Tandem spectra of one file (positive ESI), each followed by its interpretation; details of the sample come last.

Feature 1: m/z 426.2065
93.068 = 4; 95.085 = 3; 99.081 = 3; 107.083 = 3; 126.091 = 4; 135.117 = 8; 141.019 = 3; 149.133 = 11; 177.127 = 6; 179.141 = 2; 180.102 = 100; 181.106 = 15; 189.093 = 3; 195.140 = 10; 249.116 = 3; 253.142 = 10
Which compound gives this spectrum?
Low-mass fragments fit 149.133 C11H17+, 135.117 C10H15+. Formula: undetermined. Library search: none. Elutes at 3.6 min.

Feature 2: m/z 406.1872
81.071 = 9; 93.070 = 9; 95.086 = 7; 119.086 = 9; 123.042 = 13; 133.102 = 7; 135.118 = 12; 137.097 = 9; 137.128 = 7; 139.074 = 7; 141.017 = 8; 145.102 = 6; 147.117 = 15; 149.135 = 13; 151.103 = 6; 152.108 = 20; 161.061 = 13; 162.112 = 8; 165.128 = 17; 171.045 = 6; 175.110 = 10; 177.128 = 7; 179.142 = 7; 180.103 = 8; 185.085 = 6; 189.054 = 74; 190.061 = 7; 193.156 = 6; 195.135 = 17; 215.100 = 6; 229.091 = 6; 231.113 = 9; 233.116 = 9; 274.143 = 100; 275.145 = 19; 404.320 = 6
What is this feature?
Likely formula C21H27NO7 ([M+H]+, ion C21H28NO7+). A better scan would help confirm this. Elutes at 3.7 min.
Candidates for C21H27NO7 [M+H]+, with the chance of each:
O=C(C=CC=Cc1ccc(OC2OCC(O)C(O)C2O)c(O)c1)N1CCCCC1 (in silico), p=6%
O=C(C=CC=Cc1ccc(O)c(OC2OCC(O)C(O)C2O)c1)N1CCCCC1 (in silico), p=6%
something else, p=88%

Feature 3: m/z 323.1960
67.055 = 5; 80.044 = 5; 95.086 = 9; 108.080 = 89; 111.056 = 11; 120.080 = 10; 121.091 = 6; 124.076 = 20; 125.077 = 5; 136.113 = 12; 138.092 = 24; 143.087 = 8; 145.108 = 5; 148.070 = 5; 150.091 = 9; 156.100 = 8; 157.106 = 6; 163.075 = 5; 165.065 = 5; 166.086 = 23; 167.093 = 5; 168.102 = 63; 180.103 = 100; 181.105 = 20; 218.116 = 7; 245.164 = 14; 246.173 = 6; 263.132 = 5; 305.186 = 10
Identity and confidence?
Assigned ions: 180.103 C10H14NO2+, 168.102 C9H14NO2+, 166.086 C9H12NO2+, 138.092 C8H12NO+, 124.076 C7H10NO+, 108.080 C7H10N+. Best ion formula, uncertain: C17H27N2O4+. Elutes at 3.7 min.

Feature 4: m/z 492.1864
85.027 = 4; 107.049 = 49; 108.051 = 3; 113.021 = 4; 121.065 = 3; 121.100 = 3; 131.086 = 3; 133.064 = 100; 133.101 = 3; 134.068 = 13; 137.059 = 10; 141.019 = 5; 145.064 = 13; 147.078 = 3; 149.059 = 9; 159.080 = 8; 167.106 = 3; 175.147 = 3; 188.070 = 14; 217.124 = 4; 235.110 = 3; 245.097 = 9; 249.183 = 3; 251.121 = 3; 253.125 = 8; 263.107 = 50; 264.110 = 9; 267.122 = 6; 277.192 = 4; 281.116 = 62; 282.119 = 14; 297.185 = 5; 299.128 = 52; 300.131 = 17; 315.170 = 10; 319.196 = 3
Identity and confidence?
Main product ions: 299.128 C18H19O4+, 281.116 C18H17O3+, 263.107 C18H15O2+, 188.070 C11H10NO2+, 133.064 C9H9O+, 107.049 C7H7O+. [M+NH4]+ of C24H26O10; a weak lead is Enterolactone 3''-glucuronide, O=C1OCC(Cc2cccc(OC3OC(C(=O)O)C(O)C(O)C3O)c2)C1Cc1cccc(O)c1 or something close to it. Class: Lignan glycosides. Elutes at 3.7 min.
Candidates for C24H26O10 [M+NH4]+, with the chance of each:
Enterolactone 3''-glucuronide, O=C1OCC(Cc2cccc(OC3OC(C(=O)O)C(O)C(O)C3O)c2)C1Cc1cccc(O)c1, p=26%
Enterolactone 3'-glucuronide, O=C1OCC(Cc2cccc(O)c2)C1Cc1cccc(OC2OC(C(=O)O)C(O)C(O)C2O)c1, p=24%
something else, p=50%

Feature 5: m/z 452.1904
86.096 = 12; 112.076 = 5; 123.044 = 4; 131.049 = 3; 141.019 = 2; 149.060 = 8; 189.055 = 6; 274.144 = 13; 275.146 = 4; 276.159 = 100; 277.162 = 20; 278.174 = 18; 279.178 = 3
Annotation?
Main product ions: 278.174 C16H24NO3+, 276.159 C16H22NO3+, 274.144 C16H20NO3+, 86.096 C5H12N+. Likely formula C22H29NO9 ([M+H]+, ion C22H30NO9+). Class: Organooxygen compounds. Elutes at 3.7 min.

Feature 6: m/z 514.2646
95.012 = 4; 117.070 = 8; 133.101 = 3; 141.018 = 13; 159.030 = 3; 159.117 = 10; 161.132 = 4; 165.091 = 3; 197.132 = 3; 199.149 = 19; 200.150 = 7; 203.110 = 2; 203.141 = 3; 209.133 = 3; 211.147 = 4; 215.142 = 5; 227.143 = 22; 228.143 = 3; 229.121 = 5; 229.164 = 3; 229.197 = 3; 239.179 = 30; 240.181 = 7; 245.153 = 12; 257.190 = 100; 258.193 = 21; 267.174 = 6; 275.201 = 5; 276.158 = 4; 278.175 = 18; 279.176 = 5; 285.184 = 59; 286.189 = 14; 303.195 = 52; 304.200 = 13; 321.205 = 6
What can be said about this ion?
Best ion formula, uncertain: C25H40NO10+. This ion alone may not settle the call. Elutes at 3.8 min.

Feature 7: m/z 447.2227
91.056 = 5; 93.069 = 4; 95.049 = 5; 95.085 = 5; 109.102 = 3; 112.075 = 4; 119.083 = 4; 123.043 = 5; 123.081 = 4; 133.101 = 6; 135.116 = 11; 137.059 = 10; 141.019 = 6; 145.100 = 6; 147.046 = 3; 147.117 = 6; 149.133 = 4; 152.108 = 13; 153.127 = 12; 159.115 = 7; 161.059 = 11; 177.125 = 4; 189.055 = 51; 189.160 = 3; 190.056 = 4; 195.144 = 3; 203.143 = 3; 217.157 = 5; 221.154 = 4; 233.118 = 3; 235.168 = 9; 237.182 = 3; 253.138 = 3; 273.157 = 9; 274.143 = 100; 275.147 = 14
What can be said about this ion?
Ion formula C21H35O10+; adduct and structure open. A better scan would help confirm this. Elutes at 3.8 min.

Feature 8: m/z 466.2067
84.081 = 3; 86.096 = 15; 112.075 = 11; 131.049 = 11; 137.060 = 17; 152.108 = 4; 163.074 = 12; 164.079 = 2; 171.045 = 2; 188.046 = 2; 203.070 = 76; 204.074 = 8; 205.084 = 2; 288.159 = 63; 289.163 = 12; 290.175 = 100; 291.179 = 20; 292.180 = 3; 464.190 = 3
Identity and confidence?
Losses from the precursor: C6H8O6 to 290.175. Low-mass fragments fit 112.075 C6H10NO+, 86.096 C5H12N+. Often a marker: 86.096 (leucine or isoleucine immonium); isomers are possible. Formula: undetermined. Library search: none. Elutes at 3.8 min.

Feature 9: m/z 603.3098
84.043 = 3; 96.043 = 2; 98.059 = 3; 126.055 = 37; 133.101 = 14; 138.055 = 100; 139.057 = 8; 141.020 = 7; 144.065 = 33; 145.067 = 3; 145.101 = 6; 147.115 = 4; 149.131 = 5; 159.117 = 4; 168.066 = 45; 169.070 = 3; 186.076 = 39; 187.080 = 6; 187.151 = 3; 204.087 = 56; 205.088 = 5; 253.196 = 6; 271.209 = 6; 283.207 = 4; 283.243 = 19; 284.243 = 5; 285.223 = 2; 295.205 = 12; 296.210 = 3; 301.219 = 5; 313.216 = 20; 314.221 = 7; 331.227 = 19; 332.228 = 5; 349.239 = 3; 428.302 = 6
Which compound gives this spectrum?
Low-mass fragments fit 168.066 C8H10NO3+, 138.055 C7H8NO2+, 126.055 C6H8NO2+. Formula: undetermined. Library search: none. Elutes at 3.8 min.

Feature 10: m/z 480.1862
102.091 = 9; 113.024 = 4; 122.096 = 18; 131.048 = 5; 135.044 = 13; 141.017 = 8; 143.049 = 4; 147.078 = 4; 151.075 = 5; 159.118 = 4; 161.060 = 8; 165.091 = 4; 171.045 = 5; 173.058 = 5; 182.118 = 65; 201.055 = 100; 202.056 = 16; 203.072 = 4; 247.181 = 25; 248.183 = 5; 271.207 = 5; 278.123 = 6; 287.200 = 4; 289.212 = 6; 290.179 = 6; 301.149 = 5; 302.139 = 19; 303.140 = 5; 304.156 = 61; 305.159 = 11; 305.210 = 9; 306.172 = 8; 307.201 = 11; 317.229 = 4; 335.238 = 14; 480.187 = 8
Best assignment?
Low-mass fragments fit 122.096 C8H12N+, 102.091 C5H12NO+. Formula: undetermined. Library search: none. Elutes at 3.9 min.

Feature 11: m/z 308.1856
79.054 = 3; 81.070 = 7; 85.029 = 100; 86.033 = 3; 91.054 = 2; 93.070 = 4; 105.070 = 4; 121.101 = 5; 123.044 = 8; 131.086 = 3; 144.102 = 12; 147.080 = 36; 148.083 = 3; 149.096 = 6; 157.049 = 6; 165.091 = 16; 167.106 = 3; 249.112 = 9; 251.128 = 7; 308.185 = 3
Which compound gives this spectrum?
Tentatively the lipid CAR 10:4 (C17H25NO4, [M+H]+). Elutes at 3.9 min.

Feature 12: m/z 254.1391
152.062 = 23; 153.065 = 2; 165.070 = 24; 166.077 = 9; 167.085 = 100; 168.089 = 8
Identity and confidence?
Ion formula C13H20NO4+; adduct and structure open. Elutes at 4.0 min.

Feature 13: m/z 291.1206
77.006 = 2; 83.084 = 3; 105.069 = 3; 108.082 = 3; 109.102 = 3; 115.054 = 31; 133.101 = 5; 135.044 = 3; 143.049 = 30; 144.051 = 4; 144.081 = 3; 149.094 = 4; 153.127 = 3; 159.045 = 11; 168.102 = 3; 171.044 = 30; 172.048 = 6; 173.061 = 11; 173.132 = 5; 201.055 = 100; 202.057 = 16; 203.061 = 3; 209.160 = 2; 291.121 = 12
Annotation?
Low-mass fragments fit 133.101 C10H13+, 115.054 C9H7+. Formula: undetermined. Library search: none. Elutes at 4.2 min.

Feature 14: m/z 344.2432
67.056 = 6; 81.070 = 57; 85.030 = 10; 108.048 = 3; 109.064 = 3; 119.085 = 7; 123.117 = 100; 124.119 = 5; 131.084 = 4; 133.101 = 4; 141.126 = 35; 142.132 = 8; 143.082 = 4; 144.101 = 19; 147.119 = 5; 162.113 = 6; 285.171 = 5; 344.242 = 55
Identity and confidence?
Likely formula C18H33NO5 ([M+H]+, ion C18H34NO5+). A better scan would help confirm this. Elutes at 4.2 min.

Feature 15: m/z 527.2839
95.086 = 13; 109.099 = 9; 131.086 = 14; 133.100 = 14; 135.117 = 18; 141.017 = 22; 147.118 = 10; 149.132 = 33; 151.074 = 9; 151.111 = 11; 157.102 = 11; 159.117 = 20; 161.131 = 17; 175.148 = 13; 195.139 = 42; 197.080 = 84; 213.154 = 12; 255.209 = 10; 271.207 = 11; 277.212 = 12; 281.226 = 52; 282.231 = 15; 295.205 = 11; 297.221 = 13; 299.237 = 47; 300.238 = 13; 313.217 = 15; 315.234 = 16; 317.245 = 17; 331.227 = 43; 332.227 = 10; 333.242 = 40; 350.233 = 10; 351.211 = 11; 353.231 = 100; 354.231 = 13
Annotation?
Likely formula C27H42O10 ([M+H]+, ion C27H43O10+). Class: Steroids and steroid derivatives. A better scan would help confirm this. Elutes at 4.2 min.
Candidates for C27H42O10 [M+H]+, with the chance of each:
CC12CC(=O)C3C(CCC4CC(OC5OC(C(=O)O)C(O)C(O)C5O)CCC43C)C1CCC2C(O)CO, p=16%
CC12CCC(O)CC1CCC1C2CCC2(C)C1CCC2(O)C(=O)COC1OC(C(=O)O)C(O)C(O)C1O, p=3%
something else, p=81%

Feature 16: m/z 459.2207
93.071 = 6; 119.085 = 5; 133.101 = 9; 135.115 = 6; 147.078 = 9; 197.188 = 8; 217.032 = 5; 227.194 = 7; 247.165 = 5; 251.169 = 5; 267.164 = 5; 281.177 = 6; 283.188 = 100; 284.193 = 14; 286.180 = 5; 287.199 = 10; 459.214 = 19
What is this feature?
Losses from the precursor: C6H8O6 to 283.188. Likely formula C20H36O10 ([M+Na]+, ion C20H36NaO10+). Elutes at 4.4 min.

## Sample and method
Organism or sample type: Homo sapiens
MS platform: maXis
Study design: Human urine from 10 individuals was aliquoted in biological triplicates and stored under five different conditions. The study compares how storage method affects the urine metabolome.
Sample metadata: material: urine; treatment: storage in freezer for 1 month
Title: Urine Storage Study 5.16.22
